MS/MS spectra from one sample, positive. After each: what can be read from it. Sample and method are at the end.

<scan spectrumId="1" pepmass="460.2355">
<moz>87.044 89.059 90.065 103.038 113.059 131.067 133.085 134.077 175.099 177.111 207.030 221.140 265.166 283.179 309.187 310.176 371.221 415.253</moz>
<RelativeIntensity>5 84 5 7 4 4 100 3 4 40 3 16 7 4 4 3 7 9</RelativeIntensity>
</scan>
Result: Low-mass fragments fit 133.085 C6H13O3+, 103.038 C4H7O3+, 89.059 C4H9O2+, 87.044 C4H7O2+. No formula scored well. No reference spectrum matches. Eluted at 159 s.

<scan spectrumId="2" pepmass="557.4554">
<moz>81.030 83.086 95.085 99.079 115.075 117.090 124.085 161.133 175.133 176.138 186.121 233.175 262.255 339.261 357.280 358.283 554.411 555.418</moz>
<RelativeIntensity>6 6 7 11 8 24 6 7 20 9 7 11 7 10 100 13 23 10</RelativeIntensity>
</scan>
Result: Tentative composition C36H61O4+. Eluted at 526 s.

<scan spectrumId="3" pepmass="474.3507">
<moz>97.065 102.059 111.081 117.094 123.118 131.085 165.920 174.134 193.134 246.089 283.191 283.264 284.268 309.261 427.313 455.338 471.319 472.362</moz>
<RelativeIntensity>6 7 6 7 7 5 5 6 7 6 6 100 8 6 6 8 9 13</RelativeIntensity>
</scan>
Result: Low-mass fragments fit 174.134 C6H16N5O+, 131.085 C10H11+, 97.065 C6H9O+. No formula scored well. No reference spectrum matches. Eluted at 450 s.

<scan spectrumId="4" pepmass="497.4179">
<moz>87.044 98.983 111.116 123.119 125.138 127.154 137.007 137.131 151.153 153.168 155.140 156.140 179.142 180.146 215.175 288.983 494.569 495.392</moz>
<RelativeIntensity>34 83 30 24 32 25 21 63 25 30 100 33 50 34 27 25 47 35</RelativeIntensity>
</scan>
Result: Tentative composition C28H58NaO5+. Another ion of the same compound would help confirm this. Eluted at 514 s.

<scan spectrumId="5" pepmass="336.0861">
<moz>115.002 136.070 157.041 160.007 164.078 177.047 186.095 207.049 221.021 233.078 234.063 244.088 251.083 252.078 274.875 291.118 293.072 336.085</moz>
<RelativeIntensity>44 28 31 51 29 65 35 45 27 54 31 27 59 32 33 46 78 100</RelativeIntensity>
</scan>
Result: Low-mass fragments fit 115.002 C4H3O4+. No formula scored well. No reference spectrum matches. Eluted at 127 s.

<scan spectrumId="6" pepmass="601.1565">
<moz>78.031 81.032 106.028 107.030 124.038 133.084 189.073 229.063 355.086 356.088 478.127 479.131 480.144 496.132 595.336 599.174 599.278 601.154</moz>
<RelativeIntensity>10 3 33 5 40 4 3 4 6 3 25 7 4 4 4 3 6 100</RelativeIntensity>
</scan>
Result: [M+H]+ of C30H24N4O10; probably Nicofuranose, O=C(OCC1OC(O)(COC(=O)c2cccnc2)C(OC(=O)c2cccnc2)C1OC(=O)c1cccnc1)c1cccnc1 or a near isomer. Likely class: Carboxylic acids and derivatives. Eluted at 196 s.
Fragment ions: m/z 106.028 C6H4NO+; m/z 124.038 C6H6NO2+; m/z 478.127 C29H20NO6+ (CH5N3O4 lost); m/z 480.144 C29H22NO6+ (CH3N3O4 lost); m/z 496.132 C24H22N3O9+ (C6H3NO lost); m/z 601.154 C30H25N4O10+ precursor
Chance of each structure for C30H24N4O10 [M+H]+: Nicofuranose, O=C(OCC1OC(O)(COC(=O)c2cccnc2)C(OC(=O)c2cccnc2)C1OC(=O)c1cccnc1)c1cccnc1 36%; O=C(OC1C(O)C(O)C(OC(=O)c2cccnc2)C(OC(=O)c2cccnc2)C1OC(=O)c1cccnc1)c1cccnc1 8%; O=C(OCC1OC(OC(=O)c2cccnc2)C(OC(=O)c2cccnc2)C(OC(=O)c2cccnc2)C1O)c1cccnc1 (in silico) 3%; O=C(OCC1OC(OC(=O)c2cccnc2)C(O)C(OC(=O)c2cccnc2)C1OC(=O)c1cccnc1)c1cccnc1 (in silico) 3%; something else 50%

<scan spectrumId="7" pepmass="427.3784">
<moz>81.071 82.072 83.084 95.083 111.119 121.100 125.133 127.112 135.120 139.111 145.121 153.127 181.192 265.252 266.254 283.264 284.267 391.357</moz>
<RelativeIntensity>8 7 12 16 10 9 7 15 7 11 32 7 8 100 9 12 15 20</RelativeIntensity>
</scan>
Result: Composition C26H51O4+; not identified further. A better scan would help confirm this. Eluted at 520 s.
Fragment ions: m/z 81.071 C6H9+; m/z 121.100 C9H13+; m/z 125.133 C9H17+; m/z 127.112 C8H15O+; m/z 139.111 C9H15O+; m/z 145.121 C8H17O2+; m/z 153.127 C10H17O+; m/z 265.252 C18H33O+ (C8H18O3 lost); m/z 391.357 C26H47O2+ (2 H2O lost)

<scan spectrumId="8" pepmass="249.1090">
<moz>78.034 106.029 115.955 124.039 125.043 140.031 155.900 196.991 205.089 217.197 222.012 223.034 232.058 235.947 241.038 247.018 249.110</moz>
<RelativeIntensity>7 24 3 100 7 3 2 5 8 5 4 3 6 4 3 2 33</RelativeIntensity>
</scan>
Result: No formula scored well. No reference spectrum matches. Eluted at 152 s.

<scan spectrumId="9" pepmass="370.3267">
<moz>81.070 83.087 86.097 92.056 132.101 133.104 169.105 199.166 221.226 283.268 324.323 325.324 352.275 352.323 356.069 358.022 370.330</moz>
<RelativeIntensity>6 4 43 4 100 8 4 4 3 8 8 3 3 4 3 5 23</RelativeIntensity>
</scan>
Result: Low-mass fragments fit 132.101 C6H14NO2+, 86.097 C5H12N+, 81.070 C6H9+. No formula scored well. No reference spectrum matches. Eluted at 451 s.

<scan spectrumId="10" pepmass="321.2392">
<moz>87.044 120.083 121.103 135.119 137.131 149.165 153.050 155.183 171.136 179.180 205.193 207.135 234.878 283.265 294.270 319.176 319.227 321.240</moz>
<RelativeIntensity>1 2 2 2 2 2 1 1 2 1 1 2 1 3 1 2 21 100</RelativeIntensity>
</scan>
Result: Tentative composition C18H34NaO3+. Another ion of the same compound would help confirm this. Eluted at 464 s.

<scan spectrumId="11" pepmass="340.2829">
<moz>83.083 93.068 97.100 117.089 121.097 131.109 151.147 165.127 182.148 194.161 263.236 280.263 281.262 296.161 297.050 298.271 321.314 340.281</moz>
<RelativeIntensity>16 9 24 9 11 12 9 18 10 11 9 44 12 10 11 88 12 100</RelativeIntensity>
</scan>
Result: Losses from the precursor: C2H2O to 298.271. Low-mass fragments fit 165.127 C11H17O+, 151.147 C11H19+, 121.097 C4H13N2O2+, 97.100 C7H13+. No formula scored well. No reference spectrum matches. Eluted at 464 s.

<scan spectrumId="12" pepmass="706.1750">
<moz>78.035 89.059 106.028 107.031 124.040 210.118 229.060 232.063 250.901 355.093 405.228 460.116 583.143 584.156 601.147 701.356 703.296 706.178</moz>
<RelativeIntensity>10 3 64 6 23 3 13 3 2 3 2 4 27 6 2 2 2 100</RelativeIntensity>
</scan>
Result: Tentative composition C36H28N5O11+. Eluted at 226 s.
Fragment ions: m/z 89.059 C4H9O2+; m/z 106.028 C6H4NO+; m/z 229.060 C12H9N2O3+; m/z 460.116 C29H18NO5+; m/z 583.143 C30H23N4O9+ (C6H5NO2 lost); m/z 584.156 C33H22N5O6+ (C3H6O5 lost); m/z 706.178 C36H28N5O11+ precursor
Chance of each structure for C36H27N5O11 [M+H]+: O=C(OCC1OC(OC(=O)c2cccnc2)C(OC(=O)c2cccnc2)C(OC(=O)c2cccnc2)C1OC(=O)c1cccnc1)c1cccnc1 (in silico) 9%; O=C(OC1C(O)C(OC(=O)c2cccnc2)C(OC(=O)c2cccnc2)C(OC(=O)c2cccnc2)C1OC(=O)c1cccnc1)c1cccnc1 8%; O=CC(OC(=O)c1cccnc1)C(OC(=O)c1cccnc1)C(OC(=O)c1cccnc1)C(COC(=O)c1cccnc1)OC(=O)c1cccnc1 6%; something else 77%

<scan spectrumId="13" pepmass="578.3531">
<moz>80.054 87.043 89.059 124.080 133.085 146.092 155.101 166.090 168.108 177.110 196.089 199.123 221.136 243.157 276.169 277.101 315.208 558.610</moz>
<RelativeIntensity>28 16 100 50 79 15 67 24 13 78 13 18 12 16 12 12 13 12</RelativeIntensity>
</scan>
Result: Low-mass fragments fit 146.092 C5H12N3O2+, 133.085 C6H13O3+. No formula scored well. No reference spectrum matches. Eluted at 244 s.

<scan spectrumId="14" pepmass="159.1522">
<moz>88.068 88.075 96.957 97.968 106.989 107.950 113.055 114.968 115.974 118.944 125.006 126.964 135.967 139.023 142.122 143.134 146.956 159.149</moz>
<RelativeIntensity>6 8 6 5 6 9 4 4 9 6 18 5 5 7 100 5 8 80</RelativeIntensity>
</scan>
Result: No formula scored well. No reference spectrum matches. Eluted at 32 s.

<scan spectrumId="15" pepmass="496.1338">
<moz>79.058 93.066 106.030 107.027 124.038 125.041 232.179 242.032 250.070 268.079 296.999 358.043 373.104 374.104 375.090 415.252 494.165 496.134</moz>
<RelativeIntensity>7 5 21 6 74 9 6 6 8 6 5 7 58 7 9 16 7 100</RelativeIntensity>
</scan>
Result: C24H22N3O9+; most likely C24H21N3O9 as [M+H]+. No structure assigned. A better scan would help confirm this. Eluted at 145 s.
Fragment ions: m/z 93.066 C2H9N2O2+; m/z 124.038 C6H6NO2+; m/z 250.070 C12H12NO5+; m/z 496.134 C24H22N3O9+ precursor
Chance of each structure for C24H21N3O9 [M+H]+: O=C(OC1C(O)C(O)C(O)C(OC(=O)c2cccnc2)C1OC(=O)c1cccnc1)c1cccnc1 14%; O=C(OC1C(O)C(O)C(OC(=O)c2cccnc2)C(OC(=O)c2cccnc2)C1O)c1cccnc1 14%; O=C(OCC1OC(OC(=O)c2cccnc2)C(O)C(OC(=O)c2cccnc2)C1O)c1cccnc1 13%; something else 59%

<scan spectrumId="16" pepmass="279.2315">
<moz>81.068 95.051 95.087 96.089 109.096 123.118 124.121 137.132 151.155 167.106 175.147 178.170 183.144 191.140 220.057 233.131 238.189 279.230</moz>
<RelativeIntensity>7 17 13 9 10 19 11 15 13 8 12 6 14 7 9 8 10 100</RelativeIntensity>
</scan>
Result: Composition C18H31O2+; not identified further. May be an in-source fragment. Eluted at 590 s.

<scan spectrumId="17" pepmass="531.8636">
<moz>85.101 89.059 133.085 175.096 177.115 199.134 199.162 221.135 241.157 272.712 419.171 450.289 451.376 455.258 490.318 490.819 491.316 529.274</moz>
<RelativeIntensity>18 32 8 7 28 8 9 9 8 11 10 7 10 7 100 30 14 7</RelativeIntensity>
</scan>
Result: Low-mass fragments fit 133.085 C6H13O3+, 85.101 C6H13+. No formula scored well. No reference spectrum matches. Eluted at 339 s.

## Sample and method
Species: Homo sapiens
Instrument: maXis
Study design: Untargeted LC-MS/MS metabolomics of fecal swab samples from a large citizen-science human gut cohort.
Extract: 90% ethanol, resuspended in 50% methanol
Clinical group: unhealthy (not otherwise specified)
Material: feces
Study: AmericanGut3K dataset
Tags: Fecal
MassIVE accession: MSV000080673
